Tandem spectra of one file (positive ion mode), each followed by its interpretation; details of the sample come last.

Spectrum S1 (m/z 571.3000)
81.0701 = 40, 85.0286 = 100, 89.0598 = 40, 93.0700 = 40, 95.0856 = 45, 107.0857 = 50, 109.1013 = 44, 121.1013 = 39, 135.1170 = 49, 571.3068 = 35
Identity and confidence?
Low-mass fragments fit 135.1170 C10H15+, 121.1013 C9H13+, 109.1013 C8H13+, 107.0857 C8H11+, 95.0856 C7H11+, 93.0700 C7H9+, 89.0598 C4H9O2+, 85.0286 C4H5O2+, 81.0701 C6H9+. Often a marker: 89.0598 (polyethylene glycol unit); isomers are possible. RT = 2.7 min

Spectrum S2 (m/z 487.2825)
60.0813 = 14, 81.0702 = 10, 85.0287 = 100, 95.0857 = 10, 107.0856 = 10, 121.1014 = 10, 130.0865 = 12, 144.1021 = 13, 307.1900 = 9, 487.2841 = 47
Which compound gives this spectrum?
Low-mass fragments fit 121.1014 C9H13+, 107.0856 C8H11+, 95.0857 C7H11+, 85.0287 C4H5O2+, 81.0702 C6H9+, 60.0813 C3H10N+. Often a marker: 85.0287 (the acylcarnitine marker); isomers are possible. RT = 2.7 min

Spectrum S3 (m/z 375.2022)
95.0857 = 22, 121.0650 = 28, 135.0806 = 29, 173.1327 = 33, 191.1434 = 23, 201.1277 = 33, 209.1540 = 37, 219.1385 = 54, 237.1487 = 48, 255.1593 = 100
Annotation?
Likely formula C18H30O8 ([M+H]+, ion C18H31O8+). (p = 0.80). RT = 2.8 min.
Annotated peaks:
- 255.1593 C14H23O4+
- 237.1487 C14H21O3+
- 209.1540 C13H21O2+
- 201.1277 C14H17O+
- 191.1434 C13H19O+
- 173.1327 C13H17+
- 135.0806 C9H11O+
- 121.0650 C8H9O+
- 95.0857 C7H11+

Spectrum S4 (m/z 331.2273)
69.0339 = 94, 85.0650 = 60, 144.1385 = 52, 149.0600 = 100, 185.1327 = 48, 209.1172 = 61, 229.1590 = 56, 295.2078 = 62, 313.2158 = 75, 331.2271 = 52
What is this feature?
Best ion formula, uncertain: C21H31O3+. (p = 0.80). RT = 2.8 min.
Annotated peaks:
- 331.2271 C21H31O3+ precursor
- 313.2158 C21H29O2+ (loss of H2O)
- 295.2078 C21H27O+ (loss of 2 H2O)
- 229.1590 C16H21O+
- 209.1172 C12H17O3+
- 185.1327 C14H17+
- 149.0600 C9H9O2+
- 85.0650 C5H9O+
- 69.0339 C4H5O+

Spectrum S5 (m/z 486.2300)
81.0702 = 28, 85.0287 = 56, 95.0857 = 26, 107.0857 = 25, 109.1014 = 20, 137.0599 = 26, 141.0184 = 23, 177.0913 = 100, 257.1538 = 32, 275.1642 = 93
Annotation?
Formula candidates: C18H36N3O12+ (100% of fragment height). Low-mass fragments fit 109.1014 C8H13+, 107.0857 C8H11+, 95.0857 C7H11+, 85.0287 C4H5O2+, 81.0702 C6H9+. RT = 2.8 min

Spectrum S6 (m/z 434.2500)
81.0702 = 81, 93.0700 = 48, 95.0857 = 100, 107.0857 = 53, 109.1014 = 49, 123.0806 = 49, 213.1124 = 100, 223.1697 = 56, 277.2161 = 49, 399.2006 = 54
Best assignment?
Formula candidates: C19H36N3O8+ (96% of fragment height). Low-mass fragments fit 109.1014 C8H13+, 107.0857 C8H11+, 95.0857 C7H11+, 93.0700 C7H9+, 81.0702 C6H9+. RT = 2.8 min

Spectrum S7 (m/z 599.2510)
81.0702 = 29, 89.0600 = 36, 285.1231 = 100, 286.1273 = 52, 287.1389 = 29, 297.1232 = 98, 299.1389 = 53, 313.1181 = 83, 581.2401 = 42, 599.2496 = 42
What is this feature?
Best ion formula, uncertain: C33H35N4O7+. (p = 0.60). RT = 2.8 min.
Annotated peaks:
- 599.2496 C33H35N4O7+ precursor
- 581.2401 C33H33N4O6+ (loss of H2O)
- 313.1181 C17H17N2O4+
- 299.1389 C17H19N2O3+
- 297.1232 C17H17N2O3+
- 287.1389 C16H19N2O3+
- 285.1231 C16H17N2O3+
- 81.0702 C6H9+

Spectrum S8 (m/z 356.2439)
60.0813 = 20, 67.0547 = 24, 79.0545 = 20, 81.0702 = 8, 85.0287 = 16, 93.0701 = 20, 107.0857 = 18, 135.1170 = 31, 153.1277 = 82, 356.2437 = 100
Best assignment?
Likely formula C19H33NO5 ([M+H]+, ion C19H34NO5+). (p = 0.80). RT = 2.8 min.
Annotated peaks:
- 356.2437 C19H34NO5+ precursor
- 153.1277 C10H17O+
- 135.1170 C10H15+
- 107.0857 C8H11+
- 93.0701 C7H9+
- 85.0287 C4H5O2+
- 81.0702 C6H9+
- 79.0545 C6H7+
- 67.0547 C5H7+
- 60.0813 C3H10N+

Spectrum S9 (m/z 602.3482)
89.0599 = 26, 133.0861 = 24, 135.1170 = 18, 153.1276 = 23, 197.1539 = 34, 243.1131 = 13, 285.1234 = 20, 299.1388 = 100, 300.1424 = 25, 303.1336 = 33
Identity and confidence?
Low-mass fragments fit 135.1170 C10H15+, 89.0599 C4H9O2+. Often a marker: 89.0599 (polyethylene glycol unit); isomers are possible. RT = 2.8 min

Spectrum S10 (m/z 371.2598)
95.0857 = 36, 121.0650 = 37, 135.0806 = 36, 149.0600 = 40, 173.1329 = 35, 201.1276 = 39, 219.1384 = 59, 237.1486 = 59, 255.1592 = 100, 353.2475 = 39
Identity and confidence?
Best ion formula, uncertain: C24H35O3+. This scan alone may not settle the call. (p = 0.67). RT = 2.8 min.
Annotated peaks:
- 353.2475 C24H33O2+ (loss of H2O)
- 237.1486 C14H21O3+
- 219.1384 C14H19O2+
- 201.1276 C14H17O+
- 173.1329 C13H17+
- 149.0600 C9H9O2+
- 135.0806 C9H11O+
- 121.0650 C8H9O+
- 95.0857 C7H11+

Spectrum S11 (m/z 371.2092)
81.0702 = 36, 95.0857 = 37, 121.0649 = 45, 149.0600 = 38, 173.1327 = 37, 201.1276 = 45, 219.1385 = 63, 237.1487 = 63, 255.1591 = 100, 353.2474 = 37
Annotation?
Best ion formula, uncertain: C19H31O7+. This ion alone may not settle the call. (p = 0.60). RT = 2.8 min.
Annotated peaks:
- 255.1591 C14H23O4+
- 237.1487 C14H21O3+
- 219.1385 C14H19O2+
- 201.1276 C14H17O+
- 173.1327 C13H17+
- 149.0600 C9H9O2+
- 121.0649 C8H9O+
- 95.0857 C7H11+
- 81.0702 C6H9+

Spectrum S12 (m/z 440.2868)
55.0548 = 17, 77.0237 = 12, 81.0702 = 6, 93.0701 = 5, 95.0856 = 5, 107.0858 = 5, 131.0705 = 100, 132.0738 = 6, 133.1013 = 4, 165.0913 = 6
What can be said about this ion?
Best ion formula, uncertain: C20H42NO9+. This scan alone may not settle the call. (p = 0.66). RT = 2.9 min.
Annotated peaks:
- 165.0913 C10H13O2+
- 131.0705 C6H11O3+
- 107.0858 C8H11+
- 95.0856 C7H11+
- 93.0701 C7H9+
- 81.0702 C6H9+
- 77.0237 C2H5O3+
- 55.0548 C4H7+

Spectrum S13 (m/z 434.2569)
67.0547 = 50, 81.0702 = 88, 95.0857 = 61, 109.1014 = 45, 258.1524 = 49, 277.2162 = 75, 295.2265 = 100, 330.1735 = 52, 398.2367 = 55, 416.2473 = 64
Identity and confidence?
Likely formula C21H39NO6S ([M+H]+, ion C21H40NO6S+). (p = 0.77). RT = 2.9 min.
Annotated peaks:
- 416.2473 C21H38NO5S+ (loss of H2O)
- 398.2367 C21H36NO4S+ (loss of 2 H2O)
- 330.1735 C16H28NO4S+
- 295.2265 C18H31O3+
- 277.2162 C18H29O2+
- 258.1524 C13H24NO2S+
- 109.1014 C8H13+
- 95.0857 C7H11+
- 81.0702 C6H9+
- 67.0547 C5H7+

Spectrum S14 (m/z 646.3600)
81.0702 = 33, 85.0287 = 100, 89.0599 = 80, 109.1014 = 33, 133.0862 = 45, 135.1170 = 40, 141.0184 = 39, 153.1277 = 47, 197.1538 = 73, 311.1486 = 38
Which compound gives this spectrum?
Formula candidates: C35H52NO10+ (100% of fragment height). Low-mass fragments fit 135.1170 C10H15+, 109.1014 C8H13+, 89.0599 C4H9O2+, 85.0287 C4H5O2+, 81.0702 C6H9+. Often a marker: 89.0599 (polyethylene glycol unit); isomers are possible. RT = 2.9 min

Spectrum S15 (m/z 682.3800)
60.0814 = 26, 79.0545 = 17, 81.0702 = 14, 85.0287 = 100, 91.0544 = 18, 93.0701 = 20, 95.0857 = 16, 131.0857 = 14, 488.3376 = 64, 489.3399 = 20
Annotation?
Best ion formula, uncertain: C35H56NO12+. (p = 0.74). RT = 2.9 min.
Annotated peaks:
- 488.3376 C29H46NO5+
- 131.0857 C10H11+
- 95.0857 C7H11+
- 93.0701 C7H9+
- 91.0544 C7H7+
- 85.0287 C4H5O2+
- 81.0702 C6H9+
- 79.0545 C6H7+
- 60.0814 C3H10N+

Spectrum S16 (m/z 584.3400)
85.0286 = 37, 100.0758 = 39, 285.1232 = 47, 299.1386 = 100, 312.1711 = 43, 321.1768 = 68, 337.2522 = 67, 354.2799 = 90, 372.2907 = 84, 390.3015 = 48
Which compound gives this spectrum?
Low-mass fragments fit 85.0286 C4H5O2+. RT = 2.9 min

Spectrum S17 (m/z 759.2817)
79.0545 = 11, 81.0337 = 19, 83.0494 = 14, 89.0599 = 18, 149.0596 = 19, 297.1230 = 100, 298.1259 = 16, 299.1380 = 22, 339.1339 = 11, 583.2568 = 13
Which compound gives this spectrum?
Best ion formula, uncertain: C39H43N4O12+. (p = 0.52). RT = 2.9 min.
Annotated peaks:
- 583.2568 C33H35N4O6+
- 339.1339 C19H19N2O4+
- 299.1380 C17H19N2O3+
- 297.1230 C17H17N2O3+
- 149.0596 C9H9O2+
- 89.0599 C4H9O2+
- 83.0494 C5H7O+
- 81.0337 C5H5O+
- 79.0545 C6H7+

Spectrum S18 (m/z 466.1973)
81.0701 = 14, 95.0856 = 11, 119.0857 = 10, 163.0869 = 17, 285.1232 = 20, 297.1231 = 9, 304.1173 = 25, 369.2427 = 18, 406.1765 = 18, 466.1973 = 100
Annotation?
Likely formula C25H27N3O6 ([M+H]+, ion C25H28N3O6+). Likely class: Tetrapyrroles and derivatives. This scan alone may not settle the call. (p = 0.83). RT = 2.9 min.
Annotated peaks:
- 466.1973 C25H28N3O6+ precursor
- 406.1765 C23H24N3O4+ (loss of C2H4O2)
- 304.1173 C16H18NO5+
- 297.1231 C17H17N2O3+
- 285.1232 C16H17N2O3+
- 163.0869 C9H11N2O+
- 119.0857 C9H11+
- 95.0856 C7H11+
- 81.0701 C6H9+
Candidates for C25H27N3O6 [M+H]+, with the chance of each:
- Uroerythrin, C=CC1=C(C)C(=O)N=C1C=c1[nH]c(=Cc2[nH]c(O)c(C)c2CCC(=O)O)c(CCC(=O)O)c1C (0.24)
- C=CC1=C(C)C(=Cc2[nH]c(C=C3NC(=O)C(C)=C3CCC(=O)O)c(CCC(=O)O)c2C)NC1=O (0.20)
- something else (0.56)

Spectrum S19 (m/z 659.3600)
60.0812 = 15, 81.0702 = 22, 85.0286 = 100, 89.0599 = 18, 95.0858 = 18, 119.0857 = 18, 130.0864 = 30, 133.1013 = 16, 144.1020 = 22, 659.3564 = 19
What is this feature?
Best ion formula, uncertain: C31H56NaO13+. The call may need more than this one scan. (p = 0.53). RT = 2.9 min.
Annotated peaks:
- 659.3564 C31H56NaO13+ precursor
- 133.1013 C10H13+
- 119.0857 C9H11+
- 95.0858 C7H11+
- 89.0599 C4H9O2+
- 85.0286 C4H5O2+
- 81.0702 C6H9+

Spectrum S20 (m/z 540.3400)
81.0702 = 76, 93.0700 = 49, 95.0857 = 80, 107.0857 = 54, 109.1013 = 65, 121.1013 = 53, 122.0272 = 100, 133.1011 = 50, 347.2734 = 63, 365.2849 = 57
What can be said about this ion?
Low-mass fragments fit 133.1011 C10H13+, 121.1013 C9H13+, 109.1013 C8H13+, 107.0857 C8H11+, 95.0857 C7H11+, 93.0700 C7H9+, 81.0702 C6H9+. RT = 2.9 min

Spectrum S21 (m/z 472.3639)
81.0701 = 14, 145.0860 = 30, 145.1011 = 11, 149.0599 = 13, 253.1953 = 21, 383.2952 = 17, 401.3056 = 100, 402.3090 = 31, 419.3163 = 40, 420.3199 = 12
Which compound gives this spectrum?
Likely formula C26H46O6 ([M+NH4]+, ion C26H50NO6+). Likely class: Steroids and steroid derivatives. (p = 0.88). RT = 3.0 min.
Annotated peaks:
- 419.3163 C26H43O4+ (loss of 2 H2O + NH3)
- 401.3056 C26H41O3+ (loss of H9NO3)
- 383.2952 C26H39O2+ (loss of H11NO4)
- 253.1953 C19H25+
- 149.0599 C9H9O2+
- 145.1011 C11H13+
- 145.0860 C7H13O3+
- 81.0701 C6H9+
Candidates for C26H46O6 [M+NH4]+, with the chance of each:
- 27-Norcholestanehexol, CC(CCC(O)C(O)CO)C1CCC2C3C(O)CC4CC(O)CCC4(C)C3CC(O)C12C (0.44)
- something else (0.56)

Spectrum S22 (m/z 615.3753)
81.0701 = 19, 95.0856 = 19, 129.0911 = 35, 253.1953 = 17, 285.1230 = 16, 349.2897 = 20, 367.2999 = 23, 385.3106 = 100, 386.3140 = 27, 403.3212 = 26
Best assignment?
Likely formula C32H54O11 ([M+H]+, ion C32H55O11+). (p = 0.77). RT = 3.0 min.
Annotated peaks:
- 403.3212 C26H43O3+
- 385.3106 C26H41O2+
- 253.1953 C19H25+
- 129.0911 C7H13O2+
- 95.0856 C7H11+
- 81.0701 C6H9+

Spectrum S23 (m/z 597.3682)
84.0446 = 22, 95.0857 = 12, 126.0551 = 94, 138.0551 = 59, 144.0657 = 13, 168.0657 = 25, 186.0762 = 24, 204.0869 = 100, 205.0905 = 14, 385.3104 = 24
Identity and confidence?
Low-mass fragments fit 144.0657 C6H10NO3+, 95.0857 C7H11+, 84.0446 C4H6NO+. Often a marker: 84.0446 (glutamate or glutamine fragment); isomers are possible. RT = 3.0 min

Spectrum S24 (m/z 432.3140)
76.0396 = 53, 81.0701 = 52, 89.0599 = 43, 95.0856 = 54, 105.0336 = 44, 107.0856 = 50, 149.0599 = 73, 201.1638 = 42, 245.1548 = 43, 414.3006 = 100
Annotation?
Tentatively Glycohyodeoxycholic acid, CC(CCC(=O)NCC(=O)O)C1CCC2C3CC(O)C4CC(O)CCC4(C)C3CCC12C or a related isomer (C26H43NO5, [M+H-H2O]+). This scan alone may not settle the call. (p = 0.50). RT = 3.0 min.
Annotated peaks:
- 414.3006 C26H40NO3+ (loss of H2O)
- 245.1548 C16H21O2+
- 201.1638 C15H21+
- 149.0599 C9H9O2+
- 107.0856 C8H11+
- 105.0336 C7H5O+
- 95.0856 C7H11+
- 81.0701 C6H9+
- 76.0396 C2H6NO2+

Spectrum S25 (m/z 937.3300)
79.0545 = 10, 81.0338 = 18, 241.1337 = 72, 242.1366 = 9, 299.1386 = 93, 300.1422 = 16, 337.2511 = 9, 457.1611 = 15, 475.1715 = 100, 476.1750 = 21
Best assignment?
Tentatively Bilirubin diglucuronide, C=CC1=C(C)C(=Cc2[nH]c(Cc3[nH]c(C=C4NC(=O)C(C)=C4C=C)c(C)c3CCC(=O)OC3OC(C(=O)O)C(O)C(O)C3O)c(CCC(=O)OC3OC(C(=O)O)C(O)C(O)C3O)c2C)NC1=O or a related isomer (C45H52N4O18, [M+H]+). (p = 0.52). RT = 3.0 min.
Annotated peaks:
- 299.1386 C17H19N2O3+
- 241.1337 C15H17N2O+
- 81.0338 C5H5O+
- 79.0545 C6H7+
Candidates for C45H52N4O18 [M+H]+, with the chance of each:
- Bilirubin diglucuronide, C=CC1=C(C)C(=Cc2[nH]c(Cc3[nH]c(C=C4NC(=O)C(C)=C4C=C)c(C)c3CCC(=O)OC3OC(C(=O)O)C(O)C(O)C3O)c(CCC(=O)OC3OC(C(=O)O)C(O)C(O)C3O)c2C)NC1=O (0.27)
- C=CC1=C(C)C(=Cc2[nH]c(Cc3[nH]c(C=C4NC(=O)C(C)=C4C=C)c(C)c3CCC(=O)OC3C(O)C(O)OC(C(=O)O)C3O)c(CCC(=O)OC3C(O)C(O)OC(C(=O)O)C3O)c2C)NC1=O (0.03)
- something else (0.70)

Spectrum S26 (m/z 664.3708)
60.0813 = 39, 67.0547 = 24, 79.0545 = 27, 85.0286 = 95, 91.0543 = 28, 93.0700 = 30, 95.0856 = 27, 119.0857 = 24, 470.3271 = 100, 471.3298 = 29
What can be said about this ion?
Best ion formula, uncertain: C35H54NO11+. (p = 0.59). RT = 3.0 min.
Annotated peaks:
- 470.3271 C29H44NO4+
- 119.0857 C9H11+
- 95.0856 C7H11+
- 93.0700 C7H9+
- 91.0543 C7H7+
- 85.0286 C4H5O2+
- 79.0545 C6H7+
- 67.0547 C5H7+
- 60.0813 C3H10N+

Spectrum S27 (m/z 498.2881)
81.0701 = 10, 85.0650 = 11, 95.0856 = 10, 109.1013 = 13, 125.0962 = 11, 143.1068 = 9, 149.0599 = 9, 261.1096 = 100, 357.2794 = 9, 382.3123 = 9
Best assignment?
Composition C26H44NO6S+; not identified further. This scan alone may not settle the call. RT = 3.0 min

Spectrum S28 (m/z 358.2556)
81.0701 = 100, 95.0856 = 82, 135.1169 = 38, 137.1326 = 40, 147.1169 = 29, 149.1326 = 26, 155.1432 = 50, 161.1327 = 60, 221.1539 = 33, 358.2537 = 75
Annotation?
Low-mass fragments fit 161.1327 C12H17+, 149.1326 C11H17+, 147.1169 C11H15+, 137.1326 C10H17+, 135.1169 C10H15+, 95.0856 C7H11+, 81.0701 C6H9+. RT = 3.0 min

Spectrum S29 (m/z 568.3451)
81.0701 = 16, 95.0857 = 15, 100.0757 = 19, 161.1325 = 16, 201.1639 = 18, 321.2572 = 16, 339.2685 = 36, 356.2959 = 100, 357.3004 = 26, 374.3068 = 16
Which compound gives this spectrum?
Likely formula C30H49NO9 ([M+H]+, ion C30H50NO9+). (p = 0.82). RT = 3.0 min.
Annotated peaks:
- 374.3068 C24H40NO2+
- 356.2959 C24H38NO+
- 339.2685 C24H35O+
- 201.1639 C15H21+
- 161.1325 C12H17+
- 100.0757 C5H10NO+
- 95.0857 C7H11+
- 81.0701 C6H9+
Candidates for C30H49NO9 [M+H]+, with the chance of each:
- CC(CCC(N)=O)C1CCC2C3C(O)CC4CC(OC5OC(C(=O)O)C(O)C(O)C5O)CCC4(C)C3CCC12C (in silico) (0.17)
- something else (0.83)

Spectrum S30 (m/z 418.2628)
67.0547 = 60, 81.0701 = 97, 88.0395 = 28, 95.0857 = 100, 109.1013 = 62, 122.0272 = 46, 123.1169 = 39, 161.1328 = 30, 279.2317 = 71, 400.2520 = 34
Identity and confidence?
Likely formula C21H39NO5S ([M+H]+, ion C21H40NO5S+). (p = 0.88). RT = 3.1 min.
Annotated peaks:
- 400.2520 C21H38NO4S+ (loss of H2O)
- 279.2317 C18H31O2+
- 161.1328 C12H17+
- 123.1169 C9H15+
- 122.0272 C3H8NO2S+
- 109.1013 C8H13+
- 95.0857 C7H11+
- 88.0395 C3H6NO2+
- 81.0701 C6H9+
- 67.0547 C5H7+
Candidates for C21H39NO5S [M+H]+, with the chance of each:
- CCCCCC(O)C(CC=CCCCCCCCC(=O)O)SCC(N)C(=O)O (in silico) (0.12)
- something else (0.88)

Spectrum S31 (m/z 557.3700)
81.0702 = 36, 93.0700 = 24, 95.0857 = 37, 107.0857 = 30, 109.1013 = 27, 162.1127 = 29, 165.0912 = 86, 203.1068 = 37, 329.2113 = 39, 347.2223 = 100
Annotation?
Best ion formula, uncertain: C30H53O9+. This scan alone may not settle the call. (p = 0.70). RT = 3.1 min.
Annotated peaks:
- 203.1068 C13H15O2+
- 165.0912 C10H13O2+
- 109.1013 C8H13+
- 107.0857 C8H11+
- 95.0857 C7H11+
- 93.0700 C7H9+
- 81.0702 C6H9+

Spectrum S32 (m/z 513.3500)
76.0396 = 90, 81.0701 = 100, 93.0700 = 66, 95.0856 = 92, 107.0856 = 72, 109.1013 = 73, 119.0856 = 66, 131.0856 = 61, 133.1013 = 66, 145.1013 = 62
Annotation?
Low-mass fragments fit 145.1013 C11H13+, 133.1013 C10H13+, 131.0856 C10H11+, 119.0856 C9H11+, 109.1013 C8H13+, 107.0856 C8H11+, 95.0856 C7H11+, 93.0700 C7H9+, 81.0701 C6H9+, 76.0396 C2H6NO2+. RT = 3.1 min

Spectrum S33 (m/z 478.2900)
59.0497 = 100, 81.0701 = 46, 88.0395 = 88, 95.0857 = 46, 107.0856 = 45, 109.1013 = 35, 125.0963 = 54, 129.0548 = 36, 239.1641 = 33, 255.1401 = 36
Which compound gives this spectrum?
Low-mass fragments fit 109.1013 C8H13+, 107.0856 C8H11+, 95.0857 C7H11+, 88.0395 C3H6NO2+, 81.0701 C6H9+, 59.0497 C3H7O+. RT = 3.1 min

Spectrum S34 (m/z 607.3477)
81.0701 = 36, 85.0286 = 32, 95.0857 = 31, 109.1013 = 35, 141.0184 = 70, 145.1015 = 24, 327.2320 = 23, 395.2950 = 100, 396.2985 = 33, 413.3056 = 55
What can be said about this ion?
Best ion formula, uncertain: C33H51O10+. (p = 0.83). RT = 3.1 min.
Annotated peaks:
- 413.3056 C27H41O3+
- 395.2950 C27H39O2+
- 327.2320 C22H31O2+
- 145.1015 C11H13+
- 141.0184 C6H5O4+
- 109.1013 C8H13+
- 95.0857 C7H11+
- 85.0286 C4H5O2+
- 81.0701 C6H9+

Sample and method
Organism or sample type: Homo sapiens
MS platform: Q Exactive
Extract: ethanol-water (9:1)
Method: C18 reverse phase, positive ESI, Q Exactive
Time: day 7
Material: feces
Repository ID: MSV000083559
